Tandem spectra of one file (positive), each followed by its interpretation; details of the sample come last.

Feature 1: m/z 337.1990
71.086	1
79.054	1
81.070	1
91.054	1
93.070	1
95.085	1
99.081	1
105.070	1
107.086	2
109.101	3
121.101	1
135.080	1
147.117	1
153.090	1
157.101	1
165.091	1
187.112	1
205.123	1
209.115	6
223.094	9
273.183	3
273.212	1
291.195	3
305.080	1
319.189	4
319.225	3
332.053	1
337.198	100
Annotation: Neutral losses: H2O to 319.189, CH2O2 + H2O to 273.183. Low-mass fragments fit 157.101 C12H13+, 147.117 C11H15+, 135.080 C9H11O+, 121.101 C9H13+, 109.101 C8H13+, 107.086 C8H11+, 105.070 C8H9+, 99.081 C6H11O+, 95.085 C7H11+, 93.070 C7H9+, 91.054 C7H7+, 81.070 C6H9+, 79.054 C6H7+, 71.086 C5H11+. Ranked ion formulas (unconfirmed): C17H30NaO5+ 0.21. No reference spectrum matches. Retention time: 302 s.

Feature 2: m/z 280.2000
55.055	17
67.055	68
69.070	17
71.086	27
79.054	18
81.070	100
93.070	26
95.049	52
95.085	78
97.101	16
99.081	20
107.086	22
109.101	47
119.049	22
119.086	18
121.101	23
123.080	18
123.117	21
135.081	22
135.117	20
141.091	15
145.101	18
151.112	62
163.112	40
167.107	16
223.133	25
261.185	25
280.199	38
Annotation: Low-mass fragments fit 151.112 C10H15O+, 141.091 C8H13O2+, 135.117 C10H15+, 123.117 C9H15+, 123.080 C8H11O+, 121.101 C9H13+, 109.101 C8H13+, 99.081 C6H11O+, 97.101 C7H13+, 95.085 C7H11+, 95.049 C6H7O+, 81.070 C6H9+, 79.054 C6H7+, 71.086 C5H11+, 69.070 C5H9+, 67.055 C5H7+, 55.055 C4H7+. Formula: undetermined. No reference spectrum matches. Retention time: 303 s.

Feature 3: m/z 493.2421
95.086	4	C7H11+
97.101	5	C7H13+
103.029	3
125.096	8	C8H13O+
129.041	3
146.930	3
189.112	4	C9H17O4+
249.110	77	C12H18NaO4+
271.334	4
305.136	24	C15H22NaO5+
380.078	4
493.238	100	C24H38NaO9+ precursor
Annotation: C24H38NaO9+; most likely C24H38O9 as [M+Na]+. No structure assigned. Retention time: 300 s.

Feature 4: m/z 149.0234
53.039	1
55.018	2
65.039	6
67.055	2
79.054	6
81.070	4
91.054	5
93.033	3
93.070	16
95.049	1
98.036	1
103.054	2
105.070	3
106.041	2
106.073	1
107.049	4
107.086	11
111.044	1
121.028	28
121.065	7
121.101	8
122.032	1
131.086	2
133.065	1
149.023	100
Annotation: The ion is C8H5O3+. Retention time: 299 s.

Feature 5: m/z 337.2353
67.054	3	C5H7+
79.054	4	C6H7+
81.069	7	C6H9+
88.914	2
91.054	3	C7H7+
93.070	3	C7H9+
95.085	6	C7H11+
99.081	9	C6H11O+
105.070	3	C8H9+
107.086	3	C8H11+
109.101	2	C8H13+
119.085	5	C9H11+
121.101	3	C9H13+
125.096	3	C8H13O+
127.075	12	C7H11O2+
131.085	3	C10H11+
133.101	5	C10H13+
134.105	3
135.081	3	C9H11O+
149.095	3	C10H13O+
151.112	6	C10H15O+
163.848	3
318.212	5
319.190	9
319.224	25	C18H32NaO3+ (H2O lost)
337.235	100	C18H34NaO4+ precursor
Annotation: C18H34NaO4+; most likely C18H34O4 as [M+Na]+. No structure assigned. This scan alone may not settle the call. Retention time: 296 s.

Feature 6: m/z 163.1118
67.055	4	C5H7+ (C6H8O lost)
72.937	4
79.054	16	C6H7+ (C5H8O lost)
80.945	3
81.070	13	C6H9+ (C5H6O lost)
91.054	11	C7H7+ (C4H8O lost)
93.070	21	C7H9+ (C4H6O lost)
95.085	9	C7H11+ (C4H4O lost)
100.024	26
103.054	25	C8H7+ (C3H8O lost)
105.070	7	C8H9+ (C3H6O lost)
107.049	27	C7H7O+ (C4H8 lost)
107.086	28	C8H11+ (C3H4O lost)
113.963	12
116.966	10
117.070	11	C9H9+ (C2H6O lost)
118.035	9
119.086	10	C9H11+ (C2H4O lost)
121.065	11	C8H9O+ (C3H6 lost)
121.101	15	C9H13+ (C2H2O lost)
131.049	44
135.043	7
135.080	12	C9H11O+ (C2H4 lost)
135.117	12	C10H15+ (CO lost)
139.982	20
140.030	9
145.101	15	C11H13+ (H2O lost)
163.112	100	C11H15O+ precursor
Annotation: The ion is C11H15O+. Retention time: 297 s.

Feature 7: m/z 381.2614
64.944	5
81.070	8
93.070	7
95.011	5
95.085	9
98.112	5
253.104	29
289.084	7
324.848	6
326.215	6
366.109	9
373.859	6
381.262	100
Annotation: Low-mass fragments fit 95.085 C7H11+, 93.070 C7H9+, 81.070 C6H9+. Formula: undetermined. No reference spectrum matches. Retention time: 299 s.

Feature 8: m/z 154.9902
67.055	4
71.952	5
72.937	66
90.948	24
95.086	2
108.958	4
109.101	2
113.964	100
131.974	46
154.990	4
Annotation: Reads as inorganic or metal-containing ion. Retention time: 300 s.

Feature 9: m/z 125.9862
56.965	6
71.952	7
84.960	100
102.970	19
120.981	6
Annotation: Reads as calcium adduct ion (CaC3H4NO2+). Retention time: 305 s.

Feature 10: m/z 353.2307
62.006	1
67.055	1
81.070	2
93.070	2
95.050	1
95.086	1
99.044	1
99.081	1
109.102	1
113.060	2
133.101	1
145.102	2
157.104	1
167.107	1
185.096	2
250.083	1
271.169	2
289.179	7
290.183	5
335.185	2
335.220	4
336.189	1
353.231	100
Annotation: Best ion formula, uncertain: C18H34NaO5+. This scan alone may not settle the call. Retention time: 300 s.

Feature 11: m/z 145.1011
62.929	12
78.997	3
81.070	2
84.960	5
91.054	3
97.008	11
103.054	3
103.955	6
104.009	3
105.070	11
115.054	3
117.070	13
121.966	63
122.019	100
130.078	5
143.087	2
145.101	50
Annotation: The ion is C11H13+. This scan alone may not settle the call. Some main peaks are unassigned, so the spectrum may be mixed. Retention time: 308 s.

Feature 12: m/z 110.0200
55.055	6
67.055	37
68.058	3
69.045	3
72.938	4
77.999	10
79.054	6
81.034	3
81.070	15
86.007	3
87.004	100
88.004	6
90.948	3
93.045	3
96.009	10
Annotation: Formula: undetermined. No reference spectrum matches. Retention time: 297 s.

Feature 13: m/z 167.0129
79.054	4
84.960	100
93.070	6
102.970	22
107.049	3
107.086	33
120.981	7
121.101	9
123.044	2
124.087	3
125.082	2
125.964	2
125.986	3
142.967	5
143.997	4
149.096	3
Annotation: Reads as calcium adduct ion (CaC5H7N2O2+). This scan alone may not settle the call. Retention time: 307 s.

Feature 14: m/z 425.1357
65.944	5
67.055	9	C5H7+
81.070	14	C6H9+
84.024	6
95.085	11	C7H11+
107.086	12	C8H11+
135.116	11	C10H15+
159.117	10	C12H15+
289.897	7
292.336	7
425.136	100	C22H26KO6+ precursor
Annotation: C22H26KO6+; most likely C22H26O6 as [M+K]+. No structure assigned. This ion alone may not settle the call. Retention time: 306 s.

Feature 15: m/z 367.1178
55.018	3
218.073	5
219.080	5	C16H11O+
220.088	3
231.080	2
235.075	2
236.083	3
246.068	4
247.075	5	C17H11O2+
248.082	3
261.091	12	C18H13O2+
264.078	5
265.085	3
276.078	2
277.085	4
278.093	6
279.100	4
289.086	19	C19H13O3+ (C2H6O3 lost)
292.073	8
293.080	5
305.080	3
306.087	2
307.096	20	C19H15O4+ (C2H4O2 lost)
308.102	5
317.081	13	C20H13O4+ (CH6O2 lost)
335.091	100	C20H15O5+ (CH4O lost)
336.095	11
367.117	11	C21H19O6+ precursor
Annotation: C21H19O6+; most likely C21H18O6 as [M+H]+. No structure assigned. Retention time: 298 s.

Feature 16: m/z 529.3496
82.075	3
133.063	4	C7H10NaO+
150.838	3
177.054	5	C10H9O3+
234.014	3	C9H7NaO6+•
269.246	3
355.188	19	C20H28NaO4+
529.350	100	C30H50NaO6+ precursor
Annotation: Best ion formula, uncertain: C30H50NaO6+. Retention time: 298 s.

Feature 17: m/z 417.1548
81.072	3
103.055	4
105.070	6	C8H9+
107.050	4
109.101	4
117.146	3
121.101	3
167.070	100	C9H11O3+
173.059	7	C11H9O2+
181.050	54	C9H9O4+
182.053	3
191.070	24	C11H11O3+
207.064	3
207.103	4
233.082	4
371.151	3
387.143	7	C21H23O7+ (CH2O lost)
389.161	11
417.152	12	C22H25O8+ precursor
Annotation: Tentatively Ciwujiatone, COc1cc(C(=O)C2COC(c3cc(OC)c(O)c(OC)c3)C2CO)cc(OC)c1O or a related isomer (C22H26O9, [M+H-H2O]+). Retention time: 303 s.
Chance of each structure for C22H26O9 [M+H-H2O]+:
Ciwujiatone, COc1cc(C(=O)C2COC(c3cc(OC)c(O)c(OC)c3)C2CO)cc(OC)c1O, p=35%
COc1cc(C2OCC3C2COC3(O)c2cc(OC)c(O)c(OC)c2)cc(OC)c1O (in silico), p=3%
not listed, p=62%

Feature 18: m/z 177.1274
67.054	7	C5H7+
79.054	15	C6H7+ (C6H10O lost)
81.070	18	C6H9+ (C6H8O lost)
89.039	7	C7H5+ (C5H12O lost)
91.054	42	C7H7+ (C5H10O lost)
93.070	44	C7H9+ (C5H8O lost)
103.054	11	C8H7+ (C4H10O lost)
105.070	19	C8H9+ (C4H8O lost)
106.041	44	C7H6O+•
107.049	16	C7H7O+ (C5H10 lost)
107.086	24	C8H11+ (C4H6O lost)
117.033	28
117.070	18	C9H9+ (C3H8O lost)
119.049	15	C8H7O+ (C4H10 lost)
121.065	31	C8H9O+ (C4H8 lost)
121.101	34	C9H13+ (C3H4O lost)
131.048	7
131.086	48	C10H11+ (C2H6O lost)
133.101	18	C10H13+ (C2H4O lost)
135.044	16
135.080	12	C9H11O+ (C3H6 lost)
135.117	17	C10H15+ (C2H2O lost)
145.028	75
149.060	48
149.097	23	C10H13O+ (C2H4 lost)
159.080	29
159.117	21	C12H15+ (H2O lost)
177.127	100	C12H17O+ precursor
Annotation: The ion is C12H17O+. Retention time: 295 s.

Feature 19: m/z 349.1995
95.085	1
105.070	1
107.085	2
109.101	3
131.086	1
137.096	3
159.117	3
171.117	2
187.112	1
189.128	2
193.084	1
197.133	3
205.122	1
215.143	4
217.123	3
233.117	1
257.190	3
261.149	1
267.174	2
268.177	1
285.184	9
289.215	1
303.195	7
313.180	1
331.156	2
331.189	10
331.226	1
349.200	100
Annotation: Neutral losses: H2O to 331.189, 2 H2O to 313.180, CH2O2 to 303.195, CH2O2 + H2O to 285.184. Low-mass fragments fit 171.117 C13H15+, 159.117 C12H15+, 137.096 C9H13O+, 131.086 C10H11+, 109.101 C8H13+, 107.085 C8H11+, 105.070 C8H9+, 95.085 C7H11+. Formula: undetermined. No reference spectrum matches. Retention time: 303 s.

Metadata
Source given for the study: C57BL/6N
Acquired on: Q Exactive
Preparation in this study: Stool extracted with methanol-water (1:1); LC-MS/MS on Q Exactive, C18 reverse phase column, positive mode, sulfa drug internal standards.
Material: rodent bedding
Latitude and longitude as deposited: 42.06 N, 87.67 W
Extract: methanol-water (1:1)
Method: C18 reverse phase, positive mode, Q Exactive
Time: surgery
Title: ONR Primary - Stool
